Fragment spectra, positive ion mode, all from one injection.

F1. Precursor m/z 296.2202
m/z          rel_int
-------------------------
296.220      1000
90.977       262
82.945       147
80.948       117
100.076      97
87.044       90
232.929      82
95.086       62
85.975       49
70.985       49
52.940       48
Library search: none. No formula scored well. Small ions: 100.076 C5H10NO+, 95.086 C7H11+, 87.044 C4H7O2+. Observed at 4.6 min.

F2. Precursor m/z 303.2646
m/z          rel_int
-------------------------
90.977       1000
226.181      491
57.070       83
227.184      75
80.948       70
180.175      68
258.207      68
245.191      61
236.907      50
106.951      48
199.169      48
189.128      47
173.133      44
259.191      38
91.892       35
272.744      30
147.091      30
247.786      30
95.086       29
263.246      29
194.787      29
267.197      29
Tentative composition C16H35N2O3+. Another ion of the same compound would help confirm this. Much of the strong signal is not assigned to this ion. Observed at 4.5 min.

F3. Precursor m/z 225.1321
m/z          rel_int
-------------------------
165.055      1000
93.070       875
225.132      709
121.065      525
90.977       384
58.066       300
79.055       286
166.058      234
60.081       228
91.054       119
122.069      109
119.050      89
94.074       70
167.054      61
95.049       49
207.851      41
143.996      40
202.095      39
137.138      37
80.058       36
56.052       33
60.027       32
The ion is C12H18NO3+. What was isolated is the M+1 isotope of that ion. Observed at 0.3 min.

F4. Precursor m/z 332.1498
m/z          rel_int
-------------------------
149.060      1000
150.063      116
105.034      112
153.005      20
Tentative composition C18H22NO5+. Another ion of the same compound would help confirm this. Observed at 9.7 min.

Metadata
Instrument: Q Exactive
Study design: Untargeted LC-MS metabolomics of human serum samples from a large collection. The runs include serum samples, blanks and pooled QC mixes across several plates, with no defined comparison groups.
Sample: run type: blank
Study: U19 T1000 Serum Untargeted Metabolomics
